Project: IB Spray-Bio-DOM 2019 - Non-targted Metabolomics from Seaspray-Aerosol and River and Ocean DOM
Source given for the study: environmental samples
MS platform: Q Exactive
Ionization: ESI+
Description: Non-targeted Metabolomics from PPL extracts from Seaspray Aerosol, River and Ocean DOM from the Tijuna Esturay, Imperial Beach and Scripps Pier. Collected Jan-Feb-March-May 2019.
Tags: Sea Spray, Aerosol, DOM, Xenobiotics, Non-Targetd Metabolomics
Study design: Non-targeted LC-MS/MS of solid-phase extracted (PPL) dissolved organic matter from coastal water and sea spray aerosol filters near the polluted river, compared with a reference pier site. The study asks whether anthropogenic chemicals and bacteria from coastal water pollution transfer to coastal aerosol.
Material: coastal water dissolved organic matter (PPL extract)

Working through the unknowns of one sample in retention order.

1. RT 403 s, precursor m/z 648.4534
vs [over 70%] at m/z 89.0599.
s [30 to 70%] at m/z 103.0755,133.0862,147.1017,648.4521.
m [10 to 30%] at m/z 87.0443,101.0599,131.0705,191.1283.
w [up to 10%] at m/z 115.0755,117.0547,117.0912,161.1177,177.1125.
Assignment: Likely formula C30H62O13 ([M+NH4]+, ion C30H66NO13+). Likely class: Organooxygen compounds. Estimated probability 0.87.
Peak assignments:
- 87.0443: C4H7O2+
- 89.0599: C4H9O2+
- 101.0599: C5H9O2+
- 103.0755: C5H11O2+
- 115.0755: C6H11O2+
- 117.0547: C5H9O3+
- 117.0912: C6H13O2+
- 131.0705: C6H11O3+
- 147.1017: C7H15O3+
- 161.1177: C8H17O3+
- 177.1125: C8H17O4+
- 191.1283: C9H19O4+
- 648.4521: C30H66NO13+ (precursor)

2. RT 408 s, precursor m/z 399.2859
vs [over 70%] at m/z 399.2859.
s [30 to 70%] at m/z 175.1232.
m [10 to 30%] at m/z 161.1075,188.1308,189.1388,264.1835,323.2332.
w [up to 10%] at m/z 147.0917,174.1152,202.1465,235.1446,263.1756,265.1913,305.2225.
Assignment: Formula candidates: C21H39N2O5+ (89% of fragment height). If right, neutral C21H38N2O5, [M+H]+. Under C21H39N2O5+: fragment formulas: 323.2332 C18H31N2O3+, 305.2225 C18H29N2O2+, 265.1913 C15H25N2O2+, 189.1388 C12H17N2+, 175.1232 C11H15N2+, 161.1075 C10H13N2+, 147.0917 C9H11N2+.

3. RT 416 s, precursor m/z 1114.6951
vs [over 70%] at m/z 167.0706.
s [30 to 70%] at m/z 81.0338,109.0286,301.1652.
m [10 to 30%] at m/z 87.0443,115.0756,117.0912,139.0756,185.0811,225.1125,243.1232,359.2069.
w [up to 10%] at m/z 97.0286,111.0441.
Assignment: Fragments with one fitting formula: 167.0706 C9H11O3+, 139.0756 C8H11O2+, 117.0912 C6H13O2+, 115.0756 C6H11O2+, 111.0441 C6H7O2+, 109.0286 C6H5O2+, 97.0286 C5H5O2+, 87.0443 C4H7O2+, 81.0338 C5H5O+.

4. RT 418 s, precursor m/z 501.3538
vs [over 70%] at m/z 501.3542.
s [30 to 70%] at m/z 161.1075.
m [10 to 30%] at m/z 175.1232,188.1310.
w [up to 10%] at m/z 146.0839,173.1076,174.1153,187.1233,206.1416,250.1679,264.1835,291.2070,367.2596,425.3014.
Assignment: Formula candidates: C26H49N2O7+ (96% of fragment height). If right, neutral C26H48N2O7, [M+H]+. Under C26H49N2O7+: main product ions: 425.3014 C23H41N2O5+, 367.2596 C20H35N2O4+, 187.1233 C12H15N2+, 175.1232 C11H15N2+, 173.1076 C11H13N2+, 161.1075 C10H13N2+.

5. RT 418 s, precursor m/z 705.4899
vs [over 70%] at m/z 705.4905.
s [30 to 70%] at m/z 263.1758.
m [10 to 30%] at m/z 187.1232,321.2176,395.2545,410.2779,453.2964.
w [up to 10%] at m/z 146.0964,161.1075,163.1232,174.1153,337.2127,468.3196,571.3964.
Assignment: Fragments with one fitting formula: 163.1232 C10H15N2+, 161.1075 C10H13N2+, 146.0964 C10H12N+.

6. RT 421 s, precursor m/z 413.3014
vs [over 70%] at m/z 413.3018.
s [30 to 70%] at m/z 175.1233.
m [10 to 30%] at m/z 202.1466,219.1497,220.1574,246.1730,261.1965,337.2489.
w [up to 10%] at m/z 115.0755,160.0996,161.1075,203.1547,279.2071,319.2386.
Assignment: Fragments with one fitting formula: 161.1075 C10H13N2+, 115.0755 C6H11O2+. Formula candidates: C22H41N2O5+ (84% of fragment height).

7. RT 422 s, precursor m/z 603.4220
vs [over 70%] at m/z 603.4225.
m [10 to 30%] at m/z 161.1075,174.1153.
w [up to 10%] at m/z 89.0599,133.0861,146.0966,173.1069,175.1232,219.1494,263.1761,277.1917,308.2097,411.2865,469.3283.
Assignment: Formula candidates: C31H59N2O9+ (87% of fragment height). If right, neutral C31H58N2O9, [M+H]+. Under C31H59N2O9+: main product ions: 469.3283 C25H45N2O6+, 411.2865 C22H39N2O5+, 277.1917 C16H25N2O2+, 263.1761 C15H23N2O2+, 219.1494 C13H19N2O+, 175.1232 C11H15N2+, 173.1069 C11H13N2+, 161.1075 C10H13N2+, 146.0966 C10H12N+.

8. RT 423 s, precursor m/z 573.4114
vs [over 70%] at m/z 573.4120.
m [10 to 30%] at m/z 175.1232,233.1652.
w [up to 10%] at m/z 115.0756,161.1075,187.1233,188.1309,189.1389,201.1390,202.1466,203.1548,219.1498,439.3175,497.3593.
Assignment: Formula candidates: C30H57N2O8+ (96% of fragment height). If right, neutral C30H56N2O8, [M+H]+. Under C30H57N2O8+: peaks explained: 497.3593 C27H49N2O6+, 439.3175 C24H43N2O5+, 233.1652 C14H21N2O+, 219.1498 C13H19N2O+, 203.1548 C13H19N2+, 201.1390 C13H17N2+, 189.1389 C12H17N2+, 187.1233 C12H15N2+, 175.1232 C11H15N2+, 161.1075 C10H13N2+, 115.0756 C6H11O2+.

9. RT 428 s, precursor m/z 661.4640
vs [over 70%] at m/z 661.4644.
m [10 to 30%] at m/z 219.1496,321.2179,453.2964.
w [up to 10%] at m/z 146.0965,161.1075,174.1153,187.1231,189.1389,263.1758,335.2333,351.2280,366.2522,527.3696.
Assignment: Fragments with one fitting formula: 161.1075 C10H13N2+, 146.0965 C10H12N+.

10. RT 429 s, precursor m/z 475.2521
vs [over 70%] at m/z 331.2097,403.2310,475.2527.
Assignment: Likely formula C21H40O10 ([M+Na]+, ion C21H40NaO10+). Likely class: Carboxylic acids and derivatives. Estimated probability 0.83.
Peak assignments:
- 331.2097: C15H32NaO6+
- 403.2310: C18H36NaO8+ (C3H4O2 lost)
- 475.2527: C21H40NaO10+ (precursor)

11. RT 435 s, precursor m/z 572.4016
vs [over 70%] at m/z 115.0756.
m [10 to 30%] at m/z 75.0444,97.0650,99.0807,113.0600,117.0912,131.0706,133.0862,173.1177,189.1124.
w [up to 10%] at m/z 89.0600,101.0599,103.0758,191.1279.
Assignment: Ion formula probably C27H58NO11+. Estimated probability 0.56.
Peak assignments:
- 75.0444: C3H7O2+
- 89.0600: C4H9O2+
- 97.0650: C6H9O+
- 99.0807: C6H11O+
- 101.0599: C5H9O2+
- 103.0758: C5H11O2+
- 113.0600: C6H9O2+
- 115.0756: C6H11O2+
- 117.0912: C6H13O2+
- 131.0706: C6H11O3+
- 173.1177: C9H17O3+
- 189.1124: C9H17O4+
- 191.1279: C9H19O4+

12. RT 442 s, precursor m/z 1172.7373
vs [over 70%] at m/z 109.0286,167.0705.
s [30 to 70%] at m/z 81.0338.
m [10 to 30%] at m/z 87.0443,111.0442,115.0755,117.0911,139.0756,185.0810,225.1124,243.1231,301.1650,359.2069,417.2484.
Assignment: Fragments with one fitting formula: 167.0705 C9H11O3+, 139.0756 C8H11O2+, 117.0911 C6H13O2+, 115.0755 C6H11O2+, 111.0442 C6H7O2+, 109.0286 C6H5O2+, 87.0443 C4H7O2+, 81.0338 C5H5O+.

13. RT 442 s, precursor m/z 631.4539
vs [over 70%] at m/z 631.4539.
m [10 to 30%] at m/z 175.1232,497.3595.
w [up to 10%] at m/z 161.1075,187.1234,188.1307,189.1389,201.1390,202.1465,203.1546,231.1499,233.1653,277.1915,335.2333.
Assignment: Fragments with one fitting formula: 161.1075 C10H13N2+. Formula candidates: C33H63N2O9+ (100% of fragment height).

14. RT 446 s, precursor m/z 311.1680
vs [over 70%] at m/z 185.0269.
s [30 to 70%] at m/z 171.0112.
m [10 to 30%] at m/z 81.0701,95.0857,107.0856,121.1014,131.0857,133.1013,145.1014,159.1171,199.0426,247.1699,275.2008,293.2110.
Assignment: Formula candidates: C17H27O3S+ (86% of fragment height). Under C17H27O3S+: peaks explained: 247.1699 C16H23O2+, 199.0426 C9H11O3S+, 185.0269 C8H9O3S+, 171.0112 C7H7O3S+, 159.1171 C12H15+, 145.1014 C11H13+, 131.0857 C10H11+, 121.1014 C9H13+, 107.0856 C8H11+, 95.0857 C7H11+, 81.0701 C6H9+.

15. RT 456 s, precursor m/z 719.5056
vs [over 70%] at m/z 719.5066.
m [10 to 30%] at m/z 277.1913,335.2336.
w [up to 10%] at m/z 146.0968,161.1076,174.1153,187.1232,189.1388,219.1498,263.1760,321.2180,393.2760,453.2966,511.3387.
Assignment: Fragments with one fitting formula: 161.1076 C10H13N2+, 146.0968 C10H12N+.

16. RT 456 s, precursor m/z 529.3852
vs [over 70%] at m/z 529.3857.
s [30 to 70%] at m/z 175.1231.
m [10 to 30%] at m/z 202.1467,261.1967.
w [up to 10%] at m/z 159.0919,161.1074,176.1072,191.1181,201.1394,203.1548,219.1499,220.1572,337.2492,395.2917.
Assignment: Formula candidates: C28H53N2O7+ (100% of fragment height). Under C28H53N2O7+: fragment formulas: 395.2917 C22H39N2O4+, 337.2492 C19H33N2O3+, 261.1967 C16H25N2O+, 219.1499 C13H19N2O+, 203.1548 C13H19N2+, 201.1394 C13H17N2+, 191.1181 C11H15N2O+, 176.1072 C11H14NO+, 175.1231 C11H15N2+, 161.1074 C10H13N2+, 159.0919 C10H11N2+.

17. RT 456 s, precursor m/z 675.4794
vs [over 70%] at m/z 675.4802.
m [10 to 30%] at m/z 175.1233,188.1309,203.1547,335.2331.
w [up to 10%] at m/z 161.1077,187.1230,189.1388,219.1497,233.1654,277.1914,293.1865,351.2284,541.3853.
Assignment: Fragments with one fitting formula: 161.1077 C10H13N2+. Formula candidates: C35H67N2O10+ (96% of fragment height).

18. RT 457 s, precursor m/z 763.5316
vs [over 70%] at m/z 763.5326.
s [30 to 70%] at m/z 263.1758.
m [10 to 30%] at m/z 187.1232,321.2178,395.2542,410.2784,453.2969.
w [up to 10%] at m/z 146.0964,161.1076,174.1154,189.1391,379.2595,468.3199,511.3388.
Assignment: Fragments with one fitting formula: 161.1076 C10H13N2+, 146.0964 C10H12N+.

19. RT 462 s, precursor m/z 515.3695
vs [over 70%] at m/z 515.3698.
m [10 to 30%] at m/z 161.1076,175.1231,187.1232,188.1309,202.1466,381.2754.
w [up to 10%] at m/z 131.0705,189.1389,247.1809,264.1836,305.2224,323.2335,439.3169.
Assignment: Formula candidates: C27H51N2O7+ (95% of fragment height). Under C27H51N2O7+: assigned ions: 439.3169 C24H43N2O5+, 381.2754 C21H37N2O4+, 323.2335 C18H31N2O3+, 247.1809 C15H23N2O+, 189.1389 C12H17N2+, 187.1232 C12H15N2+, 175.1231 C11H15N2+, 161.1076 C10H13N2+, 131.0705 C6H11O3+.

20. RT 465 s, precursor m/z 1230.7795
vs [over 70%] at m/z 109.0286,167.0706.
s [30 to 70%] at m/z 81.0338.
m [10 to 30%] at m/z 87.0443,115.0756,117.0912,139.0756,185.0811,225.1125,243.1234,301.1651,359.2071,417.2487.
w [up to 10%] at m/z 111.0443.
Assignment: Fragments with one fitting formula: 167.0706 C9H11O3+, 139.0756 C8H11O2+, 117.0912 C6H13O2+, 115.0756 C6H11O2+, 111.0443 C6H7O2+, 109.0286 C6H5O2+, 87.0443 C4H7O2+, 81.0338 C5H5O+.

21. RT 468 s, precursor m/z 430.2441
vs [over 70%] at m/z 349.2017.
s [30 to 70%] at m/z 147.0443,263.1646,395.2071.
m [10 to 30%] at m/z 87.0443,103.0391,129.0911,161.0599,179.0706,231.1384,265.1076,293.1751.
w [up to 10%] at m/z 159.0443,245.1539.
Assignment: Likely formula C21H32O8 ([M+NH4]+, ion C21H36NO8+). Estimated probability 0.79.
Peak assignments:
- 87.0443: C4H7O2+
- 103.0391: C4H7O3+
- 129.0911: C7H13O2+
- 147.0443: C9H7O2+
- 159.0443: C10H7O2+
- 161.0599: C10H9O2+
- 179.0706: C10H11O3+
- 231.1384: C15H19O2+
- 263.1646: C16H23O3+
- 293.1751: C17H25O4+
- 349.2017: C20H29O5+ (CH7NO3 lost)
- 395.2071: C21H31O7+ (H2O + NH3 lost)

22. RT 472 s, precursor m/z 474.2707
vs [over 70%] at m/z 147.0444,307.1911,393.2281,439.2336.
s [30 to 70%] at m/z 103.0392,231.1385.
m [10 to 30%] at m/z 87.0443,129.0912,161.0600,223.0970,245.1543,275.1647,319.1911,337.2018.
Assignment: Likely formula C23H36O9 ([M+NH4]+, ion C23H40NO9+). Estimated probability 0.89.
Peak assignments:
- 87.0443: C4H7O2+
- 103.0392: C4H7O3+
- 129.0912: C7H13O2+
- 147.0444: C9H7O2+
- 161.0600: C10H9O2+
- 223.0970: C12H15O4+
- 231.1385: C15H19O2+
- 245.1543: C16H21O2+
- 307.1911: C18H27O4+
- 337.2018: C19H29O5+
- 393.2281: C22H33O6+ (CH7NO3 lost)
- 439.2336: C23H35O8+ (H2O + NH3 lost)

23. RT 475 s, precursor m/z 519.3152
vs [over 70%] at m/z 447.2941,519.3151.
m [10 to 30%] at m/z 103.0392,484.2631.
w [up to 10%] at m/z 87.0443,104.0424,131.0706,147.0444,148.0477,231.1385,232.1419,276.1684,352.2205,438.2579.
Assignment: Likely formula C24H48O10 ([M+Na]+, ion C24H48NaO10+). This ion alone may not settle the call. Estimated probability 0.70.
Peak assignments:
- 87.0443: C4H7O2+
- 103.0392: C4H7O3+
- 131.0706: C6H11O3+
- 147.0444: C9H7O2+
- 231.1385: C15H19O2+
- 447.2941: C21H44NaO8+ (C3H4O2 lost)
- 519.3151: C24H48NaO10+ (precursor)

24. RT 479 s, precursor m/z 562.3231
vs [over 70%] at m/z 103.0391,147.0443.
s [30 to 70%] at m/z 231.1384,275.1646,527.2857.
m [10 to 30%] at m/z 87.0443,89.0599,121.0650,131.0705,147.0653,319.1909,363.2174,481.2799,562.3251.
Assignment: Likely formula C27H44O11 ([M+NH4]+, ion C27H48NO11+). Estimated probability 0.88.
Peak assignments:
- 87.0443: C4H7O2+
- 89.0599: C4H9O2+
- 103.0391: C4H7O3+
- 121.0650: C8H9O+
- 131.0705: C6H11O3+
- 147.0443: C9H7O2+
- 147.0653: C6H11O4+
- 231.1384: C15H19O2+
- 275.1646: C17H23O3+
- 481.2799: C26H41O8+ (CH7NO3 lost)
- 527.2857: C27H43O10+ (H2O + NH3 lost)
- 562.3251: C27H48NO11+ (precursor)

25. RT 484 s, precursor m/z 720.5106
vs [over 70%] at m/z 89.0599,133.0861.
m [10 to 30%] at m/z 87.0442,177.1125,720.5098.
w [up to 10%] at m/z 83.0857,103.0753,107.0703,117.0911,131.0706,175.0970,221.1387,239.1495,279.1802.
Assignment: Fragments with one fitting formula: 117.0911 C6H13O2+, 89.0599 C4H9O2+, 87.0442 C4H7O2+. Commonly read as 89.0599 (polyethylene glycol unit), though other structures fit.

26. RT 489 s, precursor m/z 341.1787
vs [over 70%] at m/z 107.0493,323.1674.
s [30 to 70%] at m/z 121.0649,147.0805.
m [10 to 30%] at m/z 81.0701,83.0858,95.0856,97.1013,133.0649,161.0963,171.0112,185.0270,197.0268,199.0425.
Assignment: Ion formula probably C18H29O4S+. Estimated probability 0.76.
Peak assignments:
- 81.0701: C6H9+
- 83.0858: C6H11+
- 95.0856: C7H11+
- 97.1013: C7H13+
- 107.0493: C7H7O+
- 121.0649: C8H9O+
- 133.0649: C9H9O+
- 147.0805: C10H11O+
- 161.0963: C11H13O+
- 171.0112: C7H7O3S+
- 185.0270: C8H9O3S+
- 197.0268: C9H9O3S+
- 199.0425: C9H11O3S+
- 323.1674: C18H27O3S+ (H2O lost)

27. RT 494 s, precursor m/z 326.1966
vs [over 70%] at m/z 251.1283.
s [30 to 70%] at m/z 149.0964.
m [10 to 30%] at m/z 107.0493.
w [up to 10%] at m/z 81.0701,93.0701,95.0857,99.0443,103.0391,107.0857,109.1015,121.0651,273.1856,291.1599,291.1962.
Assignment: Likely formula C17H24O5 ([M+NH4]+, ion C17H28NO5+). Estimated probability 0.86.
Peak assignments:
- 95.0857: C7H11+
- 99.0443: C5H7O2+
- 103.0391: C4H7O3+
- 107.0493: C7H7O+
- 149.0964: C10H13O+
- 251.1283: C14H19O4+ (C3H9NO lost)
- 291.1599: C17H23O4+ (H2O + NH3 lost)

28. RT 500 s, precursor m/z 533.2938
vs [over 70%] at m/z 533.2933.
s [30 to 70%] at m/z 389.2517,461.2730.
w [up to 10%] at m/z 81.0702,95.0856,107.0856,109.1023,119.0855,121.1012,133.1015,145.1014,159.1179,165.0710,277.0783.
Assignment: Likely formula C24H46O11 ([M+Na]+, ion C24H46NaO11+). Estimated probability 0.72.
Peak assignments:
- 389.2517: C18H38NaO7+
- 461.2730: C21H42NaO9+ (C3H4O2 lost)
- 533.2933: C24H46NaO11+ (precursor)

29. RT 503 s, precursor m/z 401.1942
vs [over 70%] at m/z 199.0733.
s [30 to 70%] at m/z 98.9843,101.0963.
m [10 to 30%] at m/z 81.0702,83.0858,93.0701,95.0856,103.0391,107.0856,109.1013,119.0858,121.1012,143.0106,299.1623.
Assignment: Ion formula probably C16H34O9P+. Estimated probability 0.68.
Possible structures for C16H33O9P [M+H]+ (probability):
- CCCCOCCOP(=O)(OCCOCCCC)OCCOCC(=O)O (in silico), p=12%
- not listed, p=88%
Peak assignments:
- 81.0702: C6H9+
- 83.0858: C6H11+
- 93.0701: C7H9+
- 95.0856: C7H11+
- 98.9843: H4O4P+
- 101.0963: C6H13O+
- 103.0391: C4H7O3+
- 107.0856: C8H11+
- 109.1013: C8H13+
- 119.0858: C9H11+
- 121.1012: C9H13+
- 143.0106: C2H8O5P+
- 199.0733: C6H16O5P+
- 299.1623: C12H28O6P+
